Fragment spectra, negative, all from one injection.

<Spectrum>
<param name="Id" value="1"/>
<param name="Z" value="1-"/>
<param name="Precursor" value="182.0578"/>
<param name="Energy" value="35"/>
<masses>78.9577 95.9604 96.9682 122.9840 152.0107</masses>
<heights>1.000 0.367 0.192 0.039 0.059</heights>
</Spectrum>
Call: Reads as inorganic or metal-containing ion. Eluted at 499 s.

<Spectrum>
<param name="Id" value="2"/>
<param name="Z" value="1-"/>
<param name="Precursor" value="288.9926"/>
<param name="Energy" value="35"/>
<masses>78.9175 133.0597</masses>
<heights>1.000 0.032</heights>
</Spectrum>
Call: Reads as inorganic or metal-containing ion. Eluted at 415 s.

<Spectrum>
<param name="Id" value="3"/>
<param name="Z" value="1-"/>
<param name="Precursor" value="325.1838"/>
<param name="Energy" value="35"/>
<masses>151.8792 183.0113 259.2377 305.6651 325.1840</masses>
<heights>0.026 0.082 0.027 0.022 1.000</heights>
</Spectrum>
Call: Best ion formula, uncertain: C18H29O3S-. Eluted at 1670 s.

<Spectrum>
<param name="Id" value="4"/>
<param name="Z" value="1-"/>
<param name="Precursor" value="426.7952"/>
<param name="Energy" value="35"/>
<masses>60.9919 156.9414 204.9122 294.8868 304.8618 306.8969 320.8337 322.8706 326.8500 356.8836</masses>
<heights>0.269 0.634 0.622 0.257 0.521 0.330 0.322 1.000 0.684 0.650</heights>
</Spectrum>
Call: Reads as inorganic or metal-containing ion. Eluted at 1040 s.

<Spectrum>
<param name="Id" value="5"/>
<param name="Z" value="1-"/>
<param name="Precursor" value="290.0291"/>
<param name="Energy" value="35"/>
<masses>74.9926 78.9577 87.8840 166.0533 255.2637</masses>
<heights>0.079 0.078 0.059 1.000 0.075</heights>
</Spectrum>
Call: Ranked ion formulas (unconfirmed): C13H13BrN3- (48% of fragment height). Eluted at 864 s.

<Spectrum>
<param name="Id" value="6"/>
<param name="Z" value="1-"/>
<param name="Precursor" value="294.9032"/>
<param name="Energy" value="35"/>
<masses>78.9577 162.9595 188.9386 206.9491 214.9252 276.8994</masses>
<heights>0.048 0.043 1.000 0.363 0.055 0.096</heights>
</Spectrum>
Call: Reads as inorganic or metal-containing ion. Eluted at 892 s.

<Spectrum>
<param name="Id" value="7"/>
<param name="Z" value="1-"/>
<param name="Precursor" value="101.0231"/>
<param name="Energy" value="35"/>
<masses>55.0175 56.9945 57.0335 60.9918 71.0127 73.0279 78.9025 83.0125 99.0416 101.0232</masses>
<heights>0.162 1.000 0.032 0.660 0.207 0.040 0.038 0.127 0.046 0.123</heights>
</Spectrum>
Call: Losses from the precursor: H2O to 83.0125, CH2O to 71.0127, CH2O2 to 55.0175. Eluted at 452 s.

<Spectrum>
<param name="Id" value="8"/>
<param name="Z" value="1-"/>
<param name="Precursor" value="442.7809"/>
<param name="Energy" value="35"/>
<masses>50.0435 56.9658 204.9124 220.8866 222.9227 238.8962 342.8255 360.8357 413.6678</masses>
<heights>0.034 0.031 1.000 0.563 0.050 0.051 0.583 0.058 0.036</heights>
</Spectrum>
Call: Reads as inorganic or metal-containing ion. Eluted at 985 s.

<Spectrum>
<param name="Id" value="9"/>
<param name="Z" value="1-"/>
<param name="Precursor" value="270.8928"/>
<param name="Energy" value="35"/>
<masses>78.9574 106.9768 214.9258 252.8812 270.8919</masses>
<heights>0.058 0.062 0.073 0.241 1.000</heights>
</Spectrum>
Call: Best ion formula, uncertain: C5H4BrO6S-. Eluted at 1040 s.
Peak formulas, by exact mass: m/z 270.8919 C5H4BrO6S- precursor | m/z 252.8812 C5H2BrO5S- loss of H2O

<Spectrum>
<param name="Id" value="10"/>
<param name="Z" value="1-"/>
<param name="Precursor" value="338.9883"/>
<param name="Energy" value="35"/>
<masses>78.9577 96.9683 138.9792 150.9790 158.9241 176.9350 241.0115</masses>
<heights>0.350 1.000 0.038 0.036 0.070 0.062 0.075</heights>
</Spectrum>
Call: The ion is C6H13O12P2-. A better scan would help confirm this. Eluted at 679 s.

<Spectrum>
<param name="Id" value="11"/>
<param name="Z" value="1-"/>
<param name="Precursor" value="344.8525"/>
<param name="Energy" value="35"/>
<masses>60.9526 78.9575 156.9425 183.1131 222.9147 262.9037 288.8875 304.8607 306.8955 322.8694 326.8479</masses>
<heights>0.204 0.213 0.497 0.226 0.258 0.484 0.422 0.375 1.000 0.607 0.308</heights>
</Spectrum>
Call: Reads as inorganic or metal-containing ion. Eluted at 1055 s.

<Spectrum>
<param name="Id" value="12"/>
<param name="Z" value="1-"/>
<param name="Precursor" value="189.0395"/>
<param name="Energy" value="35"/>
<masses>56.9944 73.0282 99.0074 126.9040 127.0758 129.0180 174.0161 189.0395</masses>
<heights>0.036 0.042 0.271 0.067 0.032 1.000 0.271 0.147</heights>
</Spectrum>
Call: Best ion formula, uncertain: C7H9O6-. A better scan would help confirm this. Eluted at 318 s.

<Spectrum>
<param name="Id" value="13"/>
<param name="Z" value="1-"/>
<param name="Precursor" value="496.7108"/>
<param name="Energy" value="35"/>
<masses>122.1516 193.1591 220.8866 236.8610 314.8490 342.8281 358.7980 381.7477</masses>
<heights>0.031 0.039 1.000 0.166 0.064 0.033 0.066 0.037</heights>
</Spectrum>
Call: Reads as inorganic or metal-containing ion. Eluted at 1019 s.

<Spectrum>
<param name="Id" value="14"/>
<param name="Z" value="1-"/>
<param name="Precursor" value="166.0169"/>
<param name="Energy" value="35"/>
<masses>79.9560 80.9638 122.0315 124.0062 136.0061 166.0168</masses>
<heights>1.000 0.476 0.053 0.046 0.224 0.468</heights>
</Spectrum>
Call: Best ion formula, uncertain: C4H8NO4S-. The call may need more than this one scan. Eluted at 474 s.

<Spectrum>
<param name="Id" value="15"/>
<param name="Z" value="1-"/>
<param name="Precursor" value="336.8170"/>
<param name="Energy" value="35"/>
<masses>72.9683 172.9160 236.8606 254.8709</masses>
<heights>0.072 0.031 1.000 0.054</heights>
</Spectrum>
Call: Reads as inorganic or metal-containing ion. Eluted at 988 s.

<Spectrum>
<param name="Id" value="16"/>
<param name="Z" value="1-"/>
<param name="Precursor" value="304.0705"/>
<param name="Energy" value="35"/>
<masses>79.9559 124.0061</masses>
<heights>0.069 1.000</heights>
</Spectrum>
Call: Best ion formula, uncertain: C8H18NO9S-. This ion alone may not settle the call. Eluted at 464 s.

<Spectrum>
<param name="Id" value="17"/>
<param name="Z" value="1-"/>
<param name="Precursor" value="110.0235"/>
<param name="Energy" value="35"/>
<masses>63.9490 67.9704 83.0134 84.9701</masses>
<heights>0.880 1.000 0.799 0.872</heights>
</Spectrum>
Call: Reads as inorganic or metal-containing ion. Eluted at 1332 s.

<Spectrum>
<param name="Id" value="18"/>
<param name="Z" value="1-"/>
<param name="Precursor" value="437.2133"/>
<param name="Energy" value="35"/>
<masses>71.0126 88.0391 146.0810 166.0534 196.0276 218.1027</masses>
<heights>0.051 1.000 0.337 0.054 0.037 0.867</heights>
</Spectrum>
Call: The ion is C18H33N2O10-. Eluted at 235 s.

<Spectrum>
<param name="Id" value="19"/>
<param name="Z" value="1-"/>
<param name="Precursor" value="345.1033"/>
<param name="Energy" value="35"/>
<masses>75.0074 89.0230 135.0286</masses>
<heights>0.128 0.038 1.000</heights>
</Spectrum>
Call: Ranked ion formulas (unconfirmed): C16H17N4O3S- (92% of fragment height). The first would be C16H18N4O3S as [M-H]-. Eluted at 399 s.

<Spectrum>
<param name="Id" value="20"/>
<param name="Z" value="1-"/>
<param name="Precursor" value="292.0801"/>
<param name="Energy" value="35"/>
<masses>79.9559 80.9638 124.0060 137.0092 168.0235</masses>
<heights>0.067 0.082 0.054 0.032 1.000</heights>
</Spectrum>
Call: Ranked ion formulas (unconfirmed): C10H18N3O3S2- (54% of fragment height). Eluted at 495 s.

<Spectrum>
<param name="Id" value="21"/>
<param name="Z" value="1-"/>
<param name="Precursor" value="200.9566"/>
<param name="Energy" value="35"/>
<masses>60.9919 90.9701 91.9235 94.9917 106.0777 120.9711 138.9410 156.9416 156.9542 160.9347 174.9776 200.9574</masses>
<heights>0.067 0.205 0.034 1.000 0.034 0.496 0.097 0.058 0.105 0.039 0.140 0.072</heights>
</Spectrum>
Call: Reads as inorganic or metal-containing ion. Eluted at 1249 s.

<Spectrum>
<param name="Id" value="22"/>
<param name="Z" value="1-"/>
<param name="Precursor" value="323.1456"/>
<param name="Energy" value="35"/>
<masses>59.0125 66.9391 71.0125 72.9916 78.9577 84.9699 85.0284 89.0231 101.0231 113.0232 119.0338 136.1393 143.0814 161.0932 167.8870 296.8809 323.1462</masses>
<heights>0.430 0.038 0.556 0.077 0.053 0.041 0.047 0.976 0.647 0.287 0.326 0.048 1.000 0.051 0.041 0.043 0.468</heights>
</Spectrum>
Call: Losses from the precursor: C6H12O6 to 143.0814. Fragments with one fitting formula: 161.0932 C6H13N2O3-. Eluted at 711 s.

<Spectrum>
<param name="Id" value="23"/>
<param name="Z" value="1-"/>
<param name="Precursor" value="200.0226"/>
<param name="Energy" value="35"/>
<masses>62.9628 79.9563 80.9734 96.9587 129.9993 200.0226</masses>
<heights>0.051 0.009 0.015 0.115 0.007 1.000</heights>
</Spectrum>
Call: Reads as inorganic or metal-containing ion. Eluted at 363 s.

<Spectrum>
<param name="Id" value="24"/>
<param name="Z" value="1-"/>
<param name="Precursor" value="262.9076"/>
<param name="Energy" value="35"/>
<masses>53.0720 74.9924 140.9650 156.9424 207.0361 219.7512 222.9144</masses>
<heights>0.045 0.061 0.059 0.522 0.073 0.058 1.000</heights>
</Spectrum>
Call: Reads as inorganic or metal-containing ion. Eluted at 1256 s.

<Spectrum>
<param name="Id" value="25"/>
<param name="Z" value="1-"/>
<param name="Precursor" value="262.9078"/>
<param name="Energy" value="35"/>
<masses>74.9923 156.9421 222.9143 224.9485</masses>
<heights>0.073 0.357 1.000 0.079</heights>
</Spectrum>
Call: Reads as inorganic or metal-containing ion. Eluted at 1115 s.

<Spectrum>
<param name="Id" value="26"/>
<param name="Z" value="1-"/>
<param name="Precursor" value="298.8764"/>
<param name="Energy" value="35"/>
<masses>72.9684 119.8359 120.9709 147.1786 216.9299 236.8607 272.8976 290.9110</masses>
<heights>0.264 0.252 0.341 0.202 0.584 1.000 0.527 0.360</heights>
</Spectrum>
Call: Reads as inorganic or metal-containing ion. Eluted at 1040 s.

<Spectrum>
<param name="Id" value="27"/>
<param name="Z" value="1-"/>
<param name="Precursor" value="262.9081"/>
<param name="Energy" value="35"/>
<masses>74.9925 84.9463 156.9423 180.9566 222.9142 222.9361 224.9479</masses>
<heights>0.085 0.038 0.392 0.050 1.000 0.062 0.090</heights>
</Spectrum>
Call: Reads as inorganic or metal-containing ion. Eluted at 1065 s.

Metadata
Organism or sample type: Mus musculus
MS platform: Thermo Q Exactive Orbitrap
Study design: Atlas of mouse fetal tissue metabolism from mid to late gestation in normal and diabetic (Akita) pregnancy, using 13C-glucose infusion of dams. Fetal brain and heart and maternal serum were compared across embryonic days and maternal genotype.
This injection: health: diabetic pregnancy (hyperglycemic); treatment: 13C-glucose infusion of dam for 3 hours; material: fetal heart; genotype: Akita diabetic dam; time: embryonic day 15
Data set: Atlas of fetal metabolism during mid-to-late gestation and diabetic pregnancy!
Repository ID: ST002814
